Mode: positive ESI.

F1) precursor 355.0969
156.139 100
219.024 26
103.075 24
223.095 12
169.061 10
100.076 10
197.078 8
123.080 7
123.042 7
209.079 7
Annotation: Small ions: 169.061 C7H9N2O3+, 123.080 C8H11O+, 103.075 C5H11O2+, 100.076 C5H10NO+. RT 826 s.

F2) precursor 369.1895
369.188 100 C17H30NaO7+ precursor
123.042 45 C5H8NaO2+
137.059 30 C8H9O2+
95.086 29 C7H11+
237.110 29 C11H18NaO4+
81.070 28 C6H9+
181.084 25 C8H14NaO3+
147.117 25 C11H15+
109.101 25 C8H13+
107.086 23 C8H11+
Annotation: Best ion formula, uncertain: C17H30NaO7+. RT 639 s.

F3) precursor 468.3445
75.044 100 C3H7O2+
98.984 85 H4O4P+
425.302 60 C21H46O6P+ (loss of C2H5N)
89.060 59
283.174 46
71.086 42 C5H11+
85.101 34 C6H13+
133.086 33
327.326 31 C21H43O2+
155.010 22 C3H8O5P+
Annotation: A weak lead: LPE O-18:0, C23H50NO6P, [M+H]+. RT 769 s.

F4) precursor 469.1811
469.183 100 C24H30NaO8+ precursor
133.065 64 C9H9O+
319.115 14 C15H20NaO6+
451.174 4 C24H28NaO7+ (loss of H2O)
123.080 3 C8H11O+
123.042 3 C5H8NaO2+
105.070 3 C8H9+
163.039 2
83.049 2
187.039 1
Annotation: Best ion formula, uncertain: C24H30NaO8+. RT 618 s.

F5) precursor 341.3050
341.306 100 C21H41O3+ precursor
71.086 33 C5H11+
95.086 27 C7H11+
209.079 21
85.101 20 C6H13+
81.070 19 C6H9+
109.101 13 C8H13+
83.086 12 C6H11+
97.101 11 C7H13+
183.063 9
Annotation: A weak lead: MG 18:0, C21H42O4, [M+H-H2O]+. RT 811 s.

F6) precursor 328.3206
328.321 100 C20H42NO2+ precursor
311.294 82 C20H39O2+ (loss of NH3)
71.086 36 C5H11+
310.310 30 C20H40NO+ (loss of H2O)
95.086 26 C7H11+
85.101 23 C6H13+
81.070 18 C6H9+
109.101 16 C8H13+
83.086 10 C6H11+
97.101 8 C7H13+
Annotation: [M+H]+ of C20H41NO2; probably NAE 18:0, CCCCCCCCCCCCCCCCCC(=O)NCCO or a near isomer. Likely class: Organonitrogen compounds. RT 896 s.
Possible structures for C20H41NO2 [M+H]+ (probability): NAE 18:0, CCCCCCCCCCCCCCCCCC(=O)NCCO (0.81) | other (0.19)

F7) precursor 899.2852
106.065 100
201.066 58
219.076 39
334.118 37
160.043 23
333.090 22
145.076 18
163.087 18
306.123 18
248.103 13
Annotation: Small ions: 145.076 C9H9N2+, 106.065 C7H8N+. RT 686 s.

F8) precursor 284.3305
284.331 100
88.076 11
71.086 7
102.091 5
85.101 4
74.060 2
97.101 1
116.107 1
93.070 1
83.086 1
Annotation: Best ion formula, uncertain: C19H42N+. RT 693 s.

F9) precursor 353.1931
353.193 100 C17H30NaO6+ precursor
181.084 50 C8H14NaO3+
223.095 35 C10H16NaO4+
123.042 30 C5H8NaO2+
235.131 24 C12H20NaO3+
179.104 24 C9H16NaO2+
308.132 21
123.080 16 C8H11O+
209.078 16 C9H14NaO4+
265.141 15 C13H22NaO4+ (loss of C4H8O2)
Annotation: Likely formula C17H30O6 ([M+Na]+, ion C17H30NaO6+). RT 599 s.

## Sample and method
Mass spectrometer: Q Exactive
Sample: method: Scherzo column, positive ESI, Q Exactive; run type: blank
Dataset: Tomato Endophyte Positive Mode
